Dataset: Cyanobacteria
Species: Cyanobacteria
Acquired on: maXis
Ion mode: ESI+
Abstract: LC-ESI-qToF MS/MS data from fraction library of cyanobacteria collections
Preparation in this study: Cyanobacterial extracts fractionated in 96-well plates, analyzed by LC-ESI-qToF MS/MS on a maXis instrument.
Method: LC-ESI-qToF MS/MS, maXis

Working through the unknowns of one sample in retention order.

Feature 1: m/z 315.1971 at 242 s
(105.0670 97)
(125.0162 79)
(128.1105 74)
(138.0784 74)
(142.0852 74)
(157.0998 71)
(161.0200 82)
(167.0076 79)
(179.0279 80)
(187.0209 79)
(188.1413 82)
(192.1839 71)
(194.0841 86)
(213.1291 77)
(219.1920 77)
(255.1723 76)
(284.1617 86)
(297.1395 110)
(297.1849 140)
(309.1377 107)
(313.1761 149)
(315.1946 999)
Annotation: Tentative composition C20H27O3+.

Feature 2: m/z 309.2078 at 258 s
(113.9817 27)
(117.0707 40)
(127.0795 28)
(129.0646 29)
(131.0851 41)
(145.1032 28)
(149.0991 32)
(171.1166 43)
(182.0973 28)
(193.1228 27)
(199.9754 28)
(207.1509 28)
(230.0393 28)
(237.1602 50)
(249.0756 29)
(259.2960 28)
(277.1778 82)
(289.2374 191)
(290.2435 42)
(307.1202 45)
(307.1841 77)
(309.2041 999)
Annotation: Tentative composition C18H29O4+. This scan alone may not settle the call.

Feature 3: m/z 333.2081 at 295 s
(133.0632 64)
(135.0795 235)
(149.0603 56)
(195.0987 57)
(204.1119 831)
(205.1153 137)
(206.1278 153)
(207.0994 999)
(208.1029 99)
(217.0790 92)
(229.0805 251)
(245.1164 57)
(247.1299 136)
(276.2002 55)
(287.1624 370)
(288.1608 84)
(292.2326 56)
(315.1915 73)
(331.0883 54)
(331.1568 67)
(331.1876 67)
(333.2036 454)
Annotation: Tentative composition C20H29O4+.
Peak formulas, by exact mass: m/z 133.0632 C9H9O+ | m/z 135.0795 C9H11O+ | m/z 149.0603 C9H9O2+ | m/z 207.0994 C12H15O3+ | m/z 245.1164 C15H17O3+ loss of C5H12O | m/z 247.1299 C15H19O3+ loss of C5H10O | m/z 287.1624 C18H23O3+ loss of C2H6O | m/z 333.2036 C20H29O4+ (precursor)
Candidates for C20H28O4 [M+H]+, with the chance of each: 38% Cannabichromanon, CCCCCc1cc(O)c2c(c1)OC(C)(C)C(CCC(C)=O)C2=O | 62% other

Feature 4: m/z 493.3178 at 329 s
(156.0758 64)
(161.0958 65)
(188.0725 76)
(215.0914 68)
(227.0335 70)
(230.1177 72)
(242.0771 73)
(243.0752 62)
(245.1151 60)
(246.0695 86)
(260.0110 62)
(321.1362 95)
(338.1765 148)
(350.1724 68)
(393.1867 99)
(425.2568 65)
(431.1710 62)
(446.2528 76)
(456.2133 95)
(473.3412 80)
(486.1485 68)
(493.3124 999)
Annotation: Tentative composition C26H46NaO7+. This ion alone may not settle the call.

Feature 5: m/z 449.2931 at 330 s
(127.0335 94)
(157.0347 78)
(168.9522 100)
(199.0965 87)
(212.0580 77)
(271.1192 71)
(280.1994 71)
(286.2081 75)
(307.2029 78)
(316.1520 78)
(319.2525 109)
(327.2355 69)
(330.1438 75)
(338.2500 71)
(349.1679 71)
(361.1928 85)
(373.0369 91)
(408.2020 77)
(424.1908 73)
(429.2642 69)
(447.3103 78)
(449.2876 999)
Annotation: Tentative composition C24H42NaO6+. This ion alone may not settle the call.

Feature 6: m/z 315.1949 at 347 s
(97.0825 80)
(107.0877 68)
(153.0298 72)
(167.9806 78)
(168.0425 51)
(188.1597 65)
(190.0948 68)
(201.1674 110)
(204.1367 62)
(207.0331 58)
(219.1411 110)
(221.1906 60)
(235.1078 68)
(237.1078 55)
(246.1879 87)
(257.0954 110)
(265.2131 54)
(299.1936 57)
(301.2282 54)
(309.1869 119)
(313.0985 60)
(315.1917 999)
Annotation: Tentative composition C20H27O3+. This scan alone may not settle the call.

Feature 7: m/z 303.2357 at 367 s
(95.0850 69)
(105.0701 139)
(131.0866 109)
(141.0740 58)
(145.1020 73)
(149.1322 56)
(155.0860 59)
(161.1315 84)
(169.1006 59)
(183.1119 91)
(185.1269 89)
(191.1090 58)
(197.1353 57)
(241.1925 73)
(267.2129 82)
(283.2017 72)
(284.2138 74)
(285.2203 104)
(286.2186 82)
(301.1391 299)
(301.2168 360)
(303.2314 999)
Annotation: Tentative composition C20H31O2+. This scan alone may not settle the call.

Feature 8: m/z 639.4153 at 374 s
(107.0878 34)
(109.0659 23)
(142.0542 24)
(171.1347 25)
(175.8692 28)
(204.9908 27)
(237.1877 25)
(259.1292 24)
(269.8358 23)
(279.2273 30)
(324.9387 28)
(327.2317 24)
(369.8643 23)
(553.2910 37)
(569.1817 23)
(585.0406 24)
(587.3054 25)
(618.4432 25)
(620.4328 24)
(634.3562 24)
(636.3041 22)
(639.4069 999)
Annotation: Tentative composition C33H60NaO10+. This ion alone may not settle the call.

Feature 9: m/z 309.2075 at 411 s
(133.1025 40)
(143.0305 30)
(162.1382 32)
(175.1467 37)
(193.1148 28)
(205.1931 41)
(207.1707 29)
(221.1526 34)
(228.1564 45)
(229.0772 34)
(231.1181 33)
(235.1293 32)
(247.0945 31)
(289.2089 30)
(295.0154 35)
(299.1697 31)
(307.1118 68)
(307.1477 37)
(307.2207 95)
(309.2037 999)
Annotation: Tentative composition C16H30NaO4+. This scan alone may not settle the call.

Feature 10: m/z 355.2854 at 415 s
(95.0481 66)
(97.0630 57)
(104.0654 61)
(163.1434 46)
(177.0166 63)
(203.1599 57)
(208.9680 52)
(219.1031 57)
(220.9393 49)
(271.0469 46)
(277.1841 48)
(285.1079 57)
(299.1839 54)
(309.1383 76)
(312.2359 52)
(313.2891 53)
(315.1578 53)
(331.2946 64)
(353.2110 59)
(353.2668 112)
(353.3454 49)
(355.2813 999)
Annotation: Tentative composition C19H40NaO4+. This ion alone may not settle the call.

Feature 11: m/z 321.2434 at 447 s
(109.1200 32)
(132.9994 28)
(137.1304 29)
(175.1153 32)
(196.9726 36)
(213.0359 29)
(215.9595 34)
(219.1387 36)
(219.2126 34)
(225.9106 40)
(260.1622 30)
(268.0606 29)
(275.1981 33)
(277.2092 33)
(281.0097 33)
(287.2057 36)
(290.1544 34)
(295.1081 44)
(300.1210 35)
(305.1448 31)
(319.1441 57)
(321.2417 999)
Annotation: Ion formula C20H33O3+; adduct and structure open. This scan alone may not settle the call.

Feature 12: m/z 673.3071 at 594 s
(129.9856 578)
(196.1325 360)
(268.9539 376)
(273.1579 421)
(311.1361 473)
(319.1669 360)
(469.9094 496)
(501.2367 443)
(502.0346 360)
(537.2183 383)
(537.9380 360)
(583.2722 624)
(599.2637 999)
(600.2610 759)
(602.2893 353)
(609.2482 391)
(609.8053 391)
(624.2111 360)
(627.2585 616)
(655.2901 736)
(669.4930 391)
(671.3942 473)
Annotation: Tentative composition C38H42N4NaO6+. This scan alone may not settle the call.
Peak formulas, by exact mass: m/z 602.2893 C37H41NNaO5+ loss of CHN3O | m/z 627.2585 C36H36N4NaO5+ loss of C2H6O | m/z 655.2901 C38H40N4NaO5+ loss of H2O

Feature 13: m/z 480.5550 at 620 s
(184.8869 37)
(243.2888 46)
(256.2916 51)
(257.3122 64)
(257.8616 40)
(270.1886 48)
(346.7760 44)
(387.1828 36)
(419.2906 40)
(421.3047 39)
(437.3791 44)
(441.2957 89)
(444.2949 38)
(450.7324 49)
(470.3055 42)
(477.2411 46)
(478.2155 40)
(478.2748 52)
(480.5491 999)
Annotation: Tentative composition C33H70N+. This scan alone may not settle the call.

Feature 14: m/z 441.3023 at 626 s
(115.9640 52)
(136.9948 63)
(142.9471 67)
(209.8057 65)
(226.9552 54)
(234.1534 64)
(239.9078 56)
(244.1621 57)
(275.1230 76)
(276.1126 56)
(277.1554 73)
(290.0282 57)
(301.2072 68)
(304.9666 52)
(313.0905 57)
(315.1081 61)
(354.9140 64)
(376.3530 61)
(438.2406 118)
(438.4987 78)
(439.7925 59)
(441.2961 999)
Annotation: Tentative composition C26H42NaO4+. This scan alone may not settle the call.

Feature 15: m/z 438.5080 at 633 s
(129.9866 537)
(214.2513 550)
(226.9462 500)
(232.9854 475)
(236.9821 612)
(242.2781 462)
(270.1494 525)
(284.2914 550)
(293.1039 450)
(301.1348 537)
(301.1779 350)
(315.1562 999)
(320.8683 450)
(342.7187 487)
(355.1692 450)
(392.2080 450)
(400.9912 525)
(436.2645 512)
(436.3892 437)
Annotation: Tentative composition C30H64N+. This scan alone may not settle the call.

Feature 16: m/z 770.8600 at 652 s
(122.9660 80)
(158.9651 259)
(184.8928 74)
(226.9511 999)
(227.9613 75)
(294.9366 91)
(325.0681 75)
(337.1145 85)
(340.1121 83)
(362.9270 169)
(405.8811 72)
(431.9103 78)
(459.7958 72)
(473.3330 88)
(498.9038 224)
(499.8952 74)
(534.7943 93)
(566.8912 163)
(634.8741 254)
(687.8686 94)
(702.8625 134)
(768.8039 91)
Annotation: Probably not a sample metabolite as such: salt cluster ion, C11H7O18F6Na10+. This scan alone may not settle the call.

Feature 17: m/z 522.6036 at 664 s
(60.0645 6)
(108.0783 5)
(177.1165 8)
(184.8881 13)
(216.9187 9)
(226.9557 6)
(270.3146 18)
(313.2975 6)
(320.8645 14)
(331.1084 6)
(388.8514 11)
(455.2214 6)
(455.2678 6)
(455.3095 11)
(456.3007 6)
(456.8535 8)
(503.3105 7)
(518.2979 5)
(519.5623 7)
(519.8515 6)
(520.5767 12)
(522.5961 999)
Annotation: Tentative composition C36H76N+. This scan alone may not settle the call.

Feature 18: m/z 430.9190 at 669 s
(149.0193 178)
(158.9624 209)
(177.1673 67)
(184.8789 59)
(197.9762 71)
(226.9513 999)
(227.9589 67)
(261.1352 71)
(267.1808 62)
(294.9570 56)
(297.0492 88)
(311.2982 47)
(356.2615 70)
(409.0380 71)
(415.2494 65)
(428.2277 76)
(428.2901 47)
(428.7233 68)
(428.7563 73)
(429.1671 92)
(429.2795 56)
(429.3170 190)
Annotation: Likely inorganic or metal-containing ion. This scan alone may not settle the call.

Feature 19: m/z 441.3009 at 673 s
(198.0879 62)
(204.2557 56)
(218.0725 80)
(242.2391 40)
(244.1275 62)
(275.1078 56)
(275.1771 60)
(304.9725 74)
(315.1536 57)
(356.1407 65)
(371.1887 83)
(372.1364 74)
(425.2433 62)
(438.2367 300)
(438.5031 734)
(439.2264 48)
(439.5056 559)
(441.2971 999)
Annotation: Tentative composition C26H42NaO4+. Much of the strong signal is not assigned to this ion.

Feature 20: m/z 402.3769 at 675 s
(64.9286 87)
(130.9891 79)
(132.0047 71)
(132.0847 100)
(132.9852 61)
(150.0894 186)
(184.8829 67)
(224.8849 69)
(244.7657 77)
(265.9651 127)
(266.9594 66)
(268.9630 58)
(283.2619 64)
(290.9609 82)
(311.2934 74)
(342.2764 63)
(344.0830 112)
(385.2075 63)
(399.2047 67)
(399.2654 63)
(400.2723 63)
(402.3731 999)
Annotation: Tentative composition C27H48NO+. This scan alone may not settle the call.

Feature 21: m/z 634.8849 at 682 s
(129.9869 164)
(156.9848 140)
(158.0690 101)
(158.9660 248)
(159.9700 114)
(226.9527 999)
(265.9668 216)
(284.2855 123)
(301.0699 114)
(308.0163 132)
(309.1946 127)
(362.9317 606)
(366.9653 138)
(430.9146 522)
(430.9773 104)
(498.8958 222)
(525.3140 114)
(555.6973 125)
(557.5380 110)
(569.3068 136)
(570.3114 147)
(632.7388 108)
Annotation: Likely inorganic or metal-containing ion. This scan alone may not settle the call.

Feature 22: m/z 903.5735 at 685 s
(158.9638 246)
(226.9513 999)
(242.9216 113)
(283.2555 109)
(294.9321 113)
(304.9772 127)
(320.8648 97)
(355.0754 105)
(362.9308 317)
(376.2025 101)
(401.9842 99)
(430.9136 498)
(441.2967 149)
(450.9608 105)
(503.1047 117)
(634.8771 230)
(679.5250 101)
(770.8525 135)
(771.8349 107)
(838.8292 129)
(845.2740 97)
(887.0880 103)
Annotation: Tentative composition C55H75N4O7+. This scan alone may not settle the call. Much of the strong signal is not assigned to this ion.
